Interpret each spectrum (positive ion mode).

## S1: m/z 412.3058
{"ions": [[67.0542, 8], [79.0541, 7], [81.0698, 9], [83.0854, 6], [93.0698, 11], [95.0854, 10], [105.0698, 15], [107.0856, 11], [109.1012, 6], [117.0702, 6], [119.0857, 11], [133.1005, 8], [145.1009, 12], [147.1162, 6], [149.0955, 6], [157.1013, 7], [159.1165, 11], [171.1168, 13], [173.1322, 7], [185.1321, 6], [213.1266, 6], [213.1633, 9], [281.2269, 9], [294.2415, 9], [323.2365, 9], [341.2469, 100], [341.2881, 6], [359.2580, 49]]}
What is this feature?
Tentatively Norcholic acid, CC(CC(=O)O)C1CCC2C3C(O)CC4CC(O)CCC4(C)C3CC(O)C12C (C23H38O5, [M+NH4]+). Class: Steroids and steroid derivatives. Estimated probability 0.51. Eluted at 355 s.
Candidates for C23H38O5 [M+NH4]+, with the chance of each: Norcholic acid, CC(CC(=O)O)C1CCC2C3C(O)CC4CC(O)CCC4(C)C3CC(O)C12C, p=51% | CC(CCC(=O)O)C1CCC2C1C(O)CC1C2C(O)CC2CC(O)CCC21C, p=8% | CC(CCC(=O)O)C1CCC2C3C(O)CC4CC(O)CCC4C3CC(O)C12C, p=5% | Noravicholic acid, CC(CC(=O)O)C1C(O)CC2C3C(O)CC4CC(O)CCC4(C)C3CCC21C, p=4% | CC(CCC(=O)O)C1C(O)CC2C1CCC1C2C(O)CC2CC(O)CCC21C, p=4% | not listed, p=28%
Fragment ions: 67.0542 C5H7+ | 79.0541 C6H7+ | 81.0698 C6H9+ | 83.0854 C6H11+ | 93.0698 C7H9+ | 95.0854 C7H11+ | 105.0698 C8H9+ | 107.0856 C8H11+ | 109.1012 C8H13+ | 117.0702 C9H9+ | 119.0857 C9H11+ | 133.1005 C10H13+ | 145.1009 C11H13+ | 147.1162 C11H15+ | 149.0955 C10H13O+ | 157.1013 C12H13+ | 159.1165 C12H15+ | 171.1168 C13H15+ | 173.1322 C13H17+ | 185.1321 C14H17+ | 213.1266 C15H17O+ loss of C8H25NO4 | 213.1633 C16H21+ loss of C7H21NO5 | 281.2269 C21H29+ loss of C2H13NO5 | 294.2415 C18H32NO2+ loss of C5H10O3 | 323.2365 C23H31O+ loss of H11NO4 | 341.2469 C23H33O2+ loss of H9NO3 | 359.2580 C23H35O3+ loss of 2 H2O + NH3

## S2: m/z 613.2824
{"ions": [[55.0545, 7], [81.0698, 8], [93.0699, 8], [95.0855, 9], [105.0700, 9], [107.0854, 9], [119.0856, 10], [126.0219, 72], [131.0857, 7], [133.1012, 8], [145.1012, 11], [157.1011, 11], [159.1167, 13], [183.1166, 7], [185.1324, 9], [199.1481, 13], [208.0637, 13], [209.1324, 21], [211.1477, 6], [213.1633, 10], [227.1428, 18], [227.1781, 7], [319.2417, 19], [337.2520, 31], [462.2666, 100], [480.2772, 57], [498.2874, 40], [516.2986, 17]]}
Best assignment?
Ion formula C26H49N2O10S2+; adduct and structure open. Class: Steroids and steroid derivatives. Estimated probability 0.97. Eluted at 356 s.
Fragment ions: 55.0545 C4H7+ | 81.0698 C6H9+ | 93.0699 C7H9+ | 95.0855 C7H11+ | 105.0700 C8H9+ | 107.0854 C8H11+ | 119.0856 C9H11+ | 126.0219 C2H8NO3S+ | 131.0857 C10H11+ | 133.1012 C10H13+ | 145.1012 C11H13+ | 157.1011 C12H13+ | 159.1167 C12H15+ | 183.1166 C14H15+ | 185.1324 C14H17+ | 199.1481 C15H19+ | 208.0637 C7H14NO4S+ | 211.1477 C16H19+ | 213.1633 C16H21+ | 227.1428 C16H19O+ | 516.2986 C26H46NO7S+ loss of H3NO3S

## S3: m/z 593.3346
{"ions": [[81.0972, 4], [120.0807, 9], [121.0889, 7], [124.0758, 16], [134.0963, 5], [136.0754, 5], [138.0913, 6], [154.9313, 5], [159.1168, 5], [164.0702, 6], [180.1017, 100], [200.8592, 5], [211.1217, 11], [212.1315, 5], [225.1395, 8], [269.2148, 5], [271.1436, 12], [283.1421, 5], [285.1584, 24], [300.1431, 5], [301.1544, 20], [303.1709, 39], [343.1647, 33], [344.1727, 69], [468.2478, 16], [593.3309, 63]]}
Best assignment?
Tentatively Urobilinogen, CCC1=C(C)C(Cc2[nH]c(Cc3[nH]c(CC4NC(=O)C(C)=C4CC)c(C)c3CCC(=O)O)c(CCC(=O)O)c2C)NC1=O (C33H44N4O6, [M+H]+). Class: Tetrapyrroles and derivatives. Estimated probability 0.68. Eluted at 359 s.
Candidates for C33H44N4O6 [M+H]+, with the chance of each: Urobilinogen, CCC1=C(C)C(Cc2[nH]c(Cc3[nH]c(CC4NC(=O)C(C)=C4CC)c(C)c3CCC(=O)O)c(CCC(=O)O)c2C)NC1=O, p=68% | CCC1=C(C)C(Cc2[nH]c(Cc3[nH]c(CC4NC(=O)C(CC)=C4C)c(C)c3CCC(=O)O)c(CCC(=O)O)c2C)NC1=O, p=6% | not listed, p=26%
Fragment ions: 120.0807 C8H10N+ | 124.0758 C7H10NO+ | 134.0963 C9H12N+ | 136.0754 C8H10NO+ | 138.0913 C8H12NO+ | 159.1168 C12H15+ | 164.0702 C9H10NO2+ | 180.1017 C10H14NO2+ | 225.1395 C15H17N2+ | 271.1436 C16H19N2O2+ | 285.1584 C17H21N2O2+ | 300.1431 C14H22NO6+ | 301.1544 C17H21N2O3+ | 303.1709 C17H23N2O3+ | 343.1647 C19H23N2O4+ | 344.1727 C19H24N2O4+• | 468.2478 C26H34N3O5+ loss of C7H11NO | 593.3309 precursor

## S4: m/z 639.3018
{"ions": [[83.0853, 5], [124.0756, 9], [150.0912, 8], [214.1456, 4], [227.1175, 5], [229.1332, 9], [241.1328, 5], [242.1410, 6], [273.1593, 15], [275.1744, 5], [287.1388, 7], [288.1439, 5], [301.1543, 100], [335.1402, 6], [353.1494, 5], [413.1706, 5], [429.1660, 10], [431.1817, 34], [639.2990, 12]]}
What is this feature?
Low-mass fragments fit 150.0912 C9H12NO+, 124.0756 C7H10NO+, 83.0853 C6H11+. Eluted at 358 s.

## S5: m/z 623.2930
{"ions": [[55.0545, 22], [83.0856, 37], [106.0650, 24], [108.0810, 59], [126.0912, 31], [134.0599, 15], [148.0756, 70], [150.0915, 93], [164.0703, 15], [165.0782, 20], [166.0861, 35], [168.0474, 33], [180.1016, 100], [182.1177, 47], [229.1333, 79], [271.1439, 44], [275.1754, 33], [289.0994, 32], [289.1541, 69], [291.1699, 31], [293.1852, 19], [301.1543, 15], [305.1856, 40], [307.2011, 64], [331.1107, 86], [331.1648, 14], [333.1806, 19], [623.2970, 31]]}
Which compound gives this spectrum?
Best ion formula, uncertain: C33H43N4O6S+. Estimated probability 0.65. Eluted at 362 s.
Fragment ions: 55.0545 C4H7+ | 83.0856 C6H11+ | 106.0650 C7H8N+ | 108.0810 C7H10N+ | 126.0912 C7H12NO+ | 134.0599 C8H8NO+ | 148.0756 C9H10NO+ | 150.0915 C9H12NO+ | 164.0703 C9H10NO2+ | 165.0782 C9H11NO2+• | 166.0861 C9H12NO2+ | 168.0474 C8H10NOS+ | 180.1016 C10H14NO2+ | 182.1177 C10H16NO2+ | 229.1333 C14H17N2O+ | 275.1754 C16H23N2O2+ | 289.0994 C15H17N2O2S+ | 289.1541 C16H21N2O3+ | 291.1699 C16H23N2O3+ | 293.1852 C16H25N2O3+ | 305.1856 C17H25N2O3+ | 307.2011 C17H27N2O3+ | 333.1806 C18H25N2O4+

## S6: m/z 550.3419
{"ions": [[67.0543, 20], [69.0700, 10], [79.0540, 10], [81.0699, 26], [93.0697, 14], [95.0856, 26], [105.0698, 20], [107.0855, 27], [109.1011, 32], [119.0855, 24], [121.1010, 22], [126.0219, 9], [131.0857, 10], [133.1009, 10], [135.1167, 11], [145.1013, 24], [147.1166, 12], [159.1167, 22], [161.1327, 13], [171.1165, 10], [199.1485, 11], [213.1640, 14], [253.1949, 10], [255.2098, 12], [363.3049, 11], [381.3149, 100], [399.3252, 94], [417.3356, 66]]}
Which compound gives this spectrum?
Ion formula C27H52NO8S+; adduct and structure open. Class: Steroids and steroid derivatives. Estimated probability 0.99. Eluted at 356 s.
Fragment ions: 67.0543 C5H7+ | 69.0700 C5H9+ | 79.0540 C6H7+ | 81.0699 C6H9+ | 93.0697 C7H9+ | 95.0856 C7H11+ | 105.0698 C8H9+ | 107.0855 C8H11+ | 109.1011 C8H13+ | 119.0855 C9H11+ | 121.1010 C9H13+ | 131.0857 C10H11+ | 133.1009 C10H13+ | 135.1167 C10H15+ | 145.1013 C11H13+ | 147.1166 C11H15+ | 159.1167 C12H15+ | 161.1327 C12H17+ | 171.1165 C13H15+ | 199.1485 C15H19+ | 213.1640 C16H21+ | 253.1949 C19H25+ | 255.2098 C19H27+

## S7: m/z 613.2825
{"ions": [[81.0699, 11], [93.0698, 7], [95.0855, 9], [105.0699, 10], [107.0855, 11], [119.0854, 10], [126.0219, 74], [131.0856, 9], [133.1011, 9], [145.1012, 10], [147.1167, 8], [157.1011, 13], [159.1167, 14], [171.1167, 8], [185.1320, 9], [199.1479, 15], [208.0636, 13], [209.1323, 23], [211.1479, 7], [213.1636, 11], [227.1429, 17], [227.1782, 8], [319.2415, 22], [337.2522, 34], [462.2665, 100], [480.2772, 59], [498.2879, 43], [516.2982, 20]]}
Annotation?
Ion formula C26H49N2O10S2+; adduct and structure open. Class: Steroids and steroid derivatives. Estimated probability 0.97. Eluted at 363 s.
Fragment ions: 81.0699 C6H9+ | 93.0698 C7H9+ | 95.0855 C7H11+ | 105.0699 C8H9+ | 107.0855 C8H11+ | 119.0854 C9H11+ | 126.0219 C2H8NO3S+ | 131.0856 C10H11+ | 133.1011 C10H13+ | 145.1012 C11H13+ | 147.1167 C11H15+ | 157.1011 C12H13+ | 159.1167 C12H15+ | 171.1167 C13H15+ | 185.1320 C14H17+ | 199.1479 C15H19+ | 208.0636 C7H14NO4S+ | 211.1479 C16H19+ | 213.1636 C16H21+ | 227.1429 C16H19O+ | 516.2982 C26H46NO7S+ loss of H3NO3S

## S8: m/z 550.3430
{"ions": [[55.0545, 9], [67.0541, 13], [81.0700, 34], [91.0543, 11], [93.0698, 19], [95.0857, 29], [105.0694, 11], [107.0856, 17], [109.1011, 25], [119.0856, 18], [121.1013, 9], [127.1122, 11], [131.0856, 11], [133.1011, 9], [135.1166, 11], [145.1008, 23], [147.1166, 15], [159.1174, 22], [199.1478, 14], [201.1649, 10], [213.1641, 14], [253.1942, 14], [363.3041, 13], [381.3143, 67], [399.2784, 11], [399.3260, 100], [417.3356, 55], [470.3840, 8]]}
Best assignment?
Ion formula C27H52NO8S+; adduct and structure open. Class: Steroids and steroid derivatives. Estimated probability 0.99. Eluted at 367 s.
Fragment ions: 55.0545 C4H7+ | 67.0541 C5H7+ | 81.0700 C6H9+ | 91.0543 C7H7+ | 93.0698 C7H9+ | 95.0857 C7H11+ | 105.0694 C8H9+ | 107.0856 C8H11+ | 109.1011 C8H13+ | 119.0856 C9H11+ | 121.1013 C9H13+ | 127.1122 C8H15O+ | 131.0856 C10H11+ | 133.1011 C10H13+ | 135.1166 C10H15+ | 145.1008 C11H13+ | 147.1166 C11H15+ | 159.1174 C12H15+ | 199.1478 C15H19+ | 213.1641 C16H21+ | 253.1942 C19H25+ | 470.3840 C27H52NO5+ loss of SO3

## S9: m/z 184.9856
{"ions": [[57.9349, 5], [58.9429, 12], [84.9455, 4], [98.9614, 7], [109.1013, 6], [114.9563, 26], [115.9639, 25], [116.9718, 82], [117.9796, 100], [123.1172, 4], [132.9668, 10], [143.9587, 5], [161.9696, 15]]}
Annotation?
Likely inorganic or metal-containing ion. Estimated probability 0.80. Eluted at 364 s.

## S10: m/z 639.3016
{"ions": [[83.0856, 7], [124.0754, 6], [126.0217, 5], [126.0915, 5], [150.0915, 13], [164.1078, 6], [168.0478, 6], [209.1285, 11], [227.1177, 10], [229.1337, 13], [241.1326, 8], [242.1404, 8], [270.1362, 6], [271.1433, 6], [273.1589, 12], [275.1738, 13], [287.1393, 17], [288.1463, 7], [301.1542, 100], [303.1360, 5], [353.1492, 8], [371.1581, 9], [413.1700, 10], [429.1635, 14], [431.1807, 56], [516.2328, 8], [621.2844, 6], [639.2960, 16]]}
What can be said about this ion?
Low-mass fragments fit 150.0915 C9H12NO+, 126.0915 C7H12NO+, 124.0754 C7H10NO+, 83.0856 C6H11+. Eluted at 354 s.

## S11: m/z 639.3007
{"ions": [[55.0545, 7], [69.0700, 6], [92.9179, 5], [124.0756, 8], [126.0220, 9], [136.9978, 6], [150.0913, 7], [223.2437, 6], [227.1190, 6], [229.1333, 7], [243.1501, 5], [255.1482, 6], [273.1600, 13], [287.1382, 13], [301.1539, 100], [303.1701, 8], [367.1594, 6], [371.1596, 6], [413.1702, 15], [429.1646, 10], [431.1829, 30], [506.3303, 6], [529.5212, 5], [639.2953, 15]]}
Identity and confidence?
Low-mass fragments fit 150.0913 C9H12NO+, 124.0756 C7H10NO+, 69.0700 C5H9+, 55.0545 C4H7+. Eluted at 363 s.

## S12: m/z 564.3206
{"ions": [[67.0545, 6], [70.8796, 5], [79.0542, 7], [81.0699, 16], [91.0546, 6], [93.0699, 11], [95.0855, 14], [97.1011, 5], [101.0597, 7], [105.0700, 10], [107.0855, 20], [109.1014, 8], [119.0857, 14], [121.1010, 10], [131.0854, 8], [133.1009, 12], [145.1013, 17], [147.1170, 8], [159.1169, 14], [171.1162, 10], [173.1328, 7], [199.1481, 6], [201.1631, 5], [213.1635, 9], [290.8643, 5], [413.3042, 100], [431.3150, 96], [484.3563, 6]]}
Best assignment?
Ion C27H50NO9S+, likely [M+NH4]+ of C27H46O9S; structure open. Eluted at 357 s.

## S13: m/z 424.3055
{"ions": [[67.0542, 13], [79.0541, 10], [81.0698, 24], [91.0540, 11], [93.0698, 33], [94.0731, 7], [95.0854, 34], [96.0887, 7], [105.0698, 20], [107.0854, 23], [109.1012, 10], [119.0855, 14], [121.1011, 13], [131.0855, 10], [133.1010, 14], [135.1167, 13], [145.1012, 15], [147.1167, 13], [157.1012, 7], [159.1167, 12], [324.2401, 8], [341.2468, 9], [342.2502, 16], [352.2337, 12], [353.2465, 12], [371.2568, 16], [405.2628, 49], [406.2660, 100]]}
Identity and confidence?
Ion C24H42NO5+, likely [M+NH4]+ of C24H38O5; structure open. Class: Steroids and steroid derivatives. Estimated probability 0.96. Eluted at 358 s.
Candidates for C24H38O5 [M+NH4]+, with the chance of each: 3-Dehydrocholic acid, CC(CCC(=O)O)C1CCC2C3C(O)CC4CC(=O)CCC4(C)C3CC(O)C12C, p=17% | not listed, p=83%
Fragment ions: 67.0542 C5H7+ | 79.0541 C6H7+ | 81.0698 C6H9+ | 91.0540 C7H7+ | 93.0698 C7H9+ | 95.0854 C7H11+ | 105.0698 C8H9+ | 107.0854 C8H11+ | 109.1012 C8H13+ | 119.0855 C9H11+ | 121.1011 C9H13+ | 131.0855 C10H11+ | 133.1010 C10H13+ | 135.1167 C10H15+ | 145.1012 C11H13+ | 147.1167 C11H15+ | 157.1012 C12H13+ | 159.1167 C12H15+ | 341.2468 C23H33O2+ loss of CH9NO3 | 353.2465 C24H33O2+ loss of H9NO3 | 371.2568 C24H35O3+ loss of 2 H2O + NH3

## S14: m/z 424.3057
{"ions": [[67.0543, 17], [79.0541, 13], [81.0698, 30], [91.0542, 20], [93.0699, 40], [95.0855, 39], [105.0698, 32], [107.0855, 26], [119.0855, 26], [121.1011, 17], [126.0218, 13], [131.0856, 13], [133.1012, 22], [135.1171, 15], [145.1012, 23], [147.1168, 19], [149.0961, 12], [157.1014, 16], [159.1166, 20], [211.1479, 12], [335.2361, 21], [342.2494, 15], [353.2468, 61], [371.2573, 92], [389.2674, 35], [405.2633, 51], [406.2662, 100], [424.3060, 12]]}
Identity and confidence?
Ion C24H42NO5+, likely [M+NH4]+ of C24H38O5; structure open. Class: Steroids and steroid derivatives. Estimated probability 0.96. Eluted at 362 s.
Candidates for C24H38O5 [M+NH4]+, with the chance of each: 3-Dehydrocholic acid, CC(CCC(=O)O)C1CCC2C3C(O)CC4CC(=O)CCC4(C)C3CC(O)C12C, p=17% | not listed, p=83%
Fragment ions: 67.0543 C5H7+ | 79.0541 C6H7+ | 81.0698 C6H9+ | 91.0542 C7H7+ | 93.0699 C7H9+ | 95.0855 C7H11+ | 105.0698 C8H9+ | 107.0855 C8H11+ | 119.0855 C9H11+ | 121.1011 C9H13+ | 131.0856 C10H11+ | 133.1012 C10H13+ | 135.1171 C10H15+ | 145.1012 C11H13+ | 147.1168 C11H15+ | 149.0961 C10H13O+ | 157.1014 C12H13+ | 159.1166 C12H15+ | 211.1479 C16H19+ | 335.2361 C24H31O+ loss of H11NO4 | 353.2468 C24H33O2+ loss of H9NO3 | 371.2573 C24H35O3+ loss of 2 H2O + NH3 | 389.2674 C24H37O4+ loss of H2O + NH3 | 424.3060 precursor

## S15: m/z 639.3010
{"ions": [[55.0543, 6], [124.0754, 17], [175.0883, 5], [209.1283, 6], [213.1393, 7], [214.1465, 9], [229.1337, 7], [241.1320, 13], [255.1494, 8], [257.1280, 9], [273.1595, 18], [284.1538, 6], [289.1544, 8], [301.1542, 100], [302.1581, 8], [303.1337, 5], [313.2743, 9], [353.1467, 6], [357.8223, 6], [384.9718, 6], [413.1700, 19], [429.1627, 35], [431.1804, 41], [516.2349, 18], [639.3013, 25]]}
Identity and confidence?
Low-mass fragments fit 124.0754 C7H10NO+, 55.0543 C4H7+. Eluted at 367 s.

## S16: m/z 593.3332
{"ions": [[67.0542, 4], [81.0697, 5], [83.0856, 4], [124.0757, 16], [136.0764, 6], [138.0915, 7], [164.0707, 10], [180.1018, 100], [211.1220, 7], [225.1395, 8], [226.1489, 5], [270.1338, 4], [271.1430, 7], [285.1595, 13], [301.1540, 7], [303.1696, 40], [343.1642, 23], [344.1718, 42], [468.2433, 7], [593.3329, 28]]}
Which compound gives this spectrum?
Tentatively Urobilinogen, CCC1=C(C)C(Cc2[nH]c(Cc3[nH]c(CC4NC(=O)C(C)=C4CC)c(C)c3CCC(=O)O)c(CCC(=O)O)c2C)NC1=O (C33H44N4O6, [M+H]+). Class: Tetrapyrroles and derivatives. Estimated probability 0.69. Eluted at 363 s.
Candidates for C33H44N4O6 [M+H]+, with the chance of each: Urobilinogen, CCC1=C(C)C(Cc2[nH]c(Cc3[nH]c(CC4NC(=O)C(C)=C4CC)c(C)c3CCC(=O)O)c(CCC(=O)O)c2C)NC1=O, p=69% | CCC1=C(C)C(Cc2[nH]c(Cc3[nH]c(CC4NC(=O)C(CC)=C4C)c(C)c3CCC(=O)O)c(CCC(=O)O)c2C)NC1=O, p=6% | not listed, p=25%
Fragment ions: 67.0542 C5H7+ | 81.0697 C6H9+ | 83.0856 C6H11+ | 124.0757 C7H10NO+ | 136.0764 C8H10NO+ | 138.0915 C8H12NO+ | 164.0707 C9H10NO2+ | 180.1018 C10H14NO2+ | 211.1220 C14H15N2+ | 270.1338 C13H20NO5+ | 271.1430 C16H19N2O2+ | 285.1595 C17H21N2O2+ | 301.1540 C17H21N2O3+ | 303.1696 C17H23N2O3+ | 343.1642 C19H23N2O4+ | 344.1718 C19H24N2O4+• | 593.3329 precursor

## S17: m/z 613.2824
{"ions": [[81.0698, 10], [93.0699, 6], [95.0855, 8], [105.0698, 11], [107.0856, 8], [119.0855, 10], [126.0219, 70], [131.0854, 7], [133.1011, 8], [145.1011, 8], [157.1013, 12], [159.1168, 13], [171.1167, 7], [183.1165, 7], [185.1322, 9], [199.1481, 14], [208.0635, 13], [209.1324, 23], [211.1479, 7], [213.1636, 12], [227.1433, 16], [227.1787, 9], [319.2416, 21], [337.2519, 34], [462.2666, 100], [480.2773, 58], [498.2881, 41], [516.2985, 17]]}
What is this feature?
Ion formula C26H49N2O10S2+; adduct and structure open. Class: Steroids and steroid derivatives. Estimated probability 0.97. Eluted at 367 s.
Fragment ions: 81.0698 C6H9+ | 93.0699 C7H9+ | 95.0855 C7H11+ | 105.0698 C8H9+ | 107.0856 C8H11+ | 119.0855 C9H11+ | 126.0219 C2H8NO3S+ | 131.0854 C10H11+ | 133.1011 C10H13+ | 145.1011 C11H13+ | 157.1013 C12H13+ | 159.1168 C12H15+ | 171.1167 C13H15+ | 183.1165 C14H15+ | 185.1322 C14H17+ | 199.1481 C15H19+ | 208.0635 C7H14NO4S+ | 211.1479 C16H19+ | 213.1636 C16H21+ | 227.1433 C16H19O+ | 227.1787 C17H23+ | 516.2985 C26H46NO7S+ loss of H3NO3S

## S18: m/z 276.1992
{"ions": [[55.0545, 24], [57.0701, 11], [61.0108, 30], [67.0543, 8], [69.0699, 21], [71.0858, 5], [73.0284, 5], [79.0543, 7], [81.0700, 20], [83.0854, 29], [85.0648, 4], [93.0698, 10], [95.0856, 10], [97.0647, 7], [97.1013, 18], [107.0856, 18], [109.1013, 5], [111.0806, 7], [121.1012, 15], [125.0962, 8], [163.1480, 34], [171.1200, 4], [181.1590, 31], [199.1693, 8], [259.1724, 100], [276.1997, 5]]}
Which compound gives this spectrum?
Best ion formula, uncertain: C14H30NO2S+. A better scan would help confirm this. Estimated probability 0.74. Eluted at 357 s.
Candidates for C14H26O2S [M+NH4]+, with the chance of each: CCCCCCCCCC1CC(=O)OCCS1 (in silico), p=10% | not listed, p=90%
Fragment ions: 55.0545 C4H7+ | 57.0701 C4H9+ | 61.0108 C2H5S+ | 67.0543 C5H7+ | 69.0699 C5H9+ | 71.0858 C5H11+ | 73.0284 C3H5O2+ | 79.0543 C6H7+ loss of C8H23NO2S | 81.0700 C6H9+ loss of C8H21NO2S | 83.0854 C6H11+ loss of C8H19NO2S | 85.0648 C5H9O+ loss of C9H21NOS | 93.0698 C7H9+ loss of C7H21NO2S | 95.0856 C7H11+ loss of C7H19NO2S | 97.0647 C6H9O+ loss of C8H21NOS | 97.1013 C7H13+ loss of C7H17NO2S | 107.0856 C8H11+ loss of C6H19NO2S | 109.1013 C8H13+ loss of C6H17NO2S | 111.0806 C7H11O+ loss of C7H19NOS | 121.1012 C9H13+ loss of C5H17NO2S | 125.0962 C8H13O+ loss of C6H17NOS | 163.1480 C12H19+ loss of C2H11NO2S | 171.1200 C10H19S+ loss of C4H11NO2 | 181.1590 C12H21O+ loss of C2H9NOS | 199.1693 C12H23O2+ loss of C2H7NS | 259.1724 C14H27O2S+ loss of NH3 | 276.1997 precursor

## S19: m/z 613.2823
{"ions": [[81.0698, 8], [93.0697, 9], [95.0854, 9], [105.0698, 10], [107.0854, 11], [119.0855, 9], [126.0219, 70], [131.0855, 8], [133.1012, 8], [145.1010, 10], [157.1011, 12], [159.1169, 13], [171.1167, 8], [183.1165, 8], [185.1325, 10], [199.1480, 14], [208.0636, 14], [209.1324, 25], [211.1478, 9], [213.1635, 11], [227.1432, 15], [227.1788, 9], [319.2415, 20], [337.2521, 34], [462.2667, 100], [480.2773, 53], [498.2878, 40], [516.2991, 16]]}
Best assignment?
Ion formula C26H49N2O10S2+; adduct and structure open. Class: Steroids and steroid derivatives. Estimated probability 0.97. Eluted at 359 s.
Fragment ions: 81.0698 C6H9+ | 93.0697 C7H9+ | 95.0854 C7H11+ | 105.0698 C8H9+ | 107.0854 C8H11+ | 119.0855 C9H11+ | 126.0219 C2H8NO3S+ | 131.0855 C10H11+ | 133.1012 C10H13+ | 145.1010 C11H13+ | 157.1011 C12H13+ | 159.1169 C12H15+ | 171.1167 C13H15+ | 183.1165 C14H15+ | 185.1325 C14H17+ | 199.1480 C15H19+ | 208.0636 C7H14NO4S+ | 211.1478 C16H19+ | 213.1635 C16H21+ | 227.1432 C16H19O+ | 227.1788 C17H23+ | 516.2991 C26H46NO7S+ loss of H3NO3S

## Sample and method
Species: Mus musculus
Acquired on: Q Exactive
Project: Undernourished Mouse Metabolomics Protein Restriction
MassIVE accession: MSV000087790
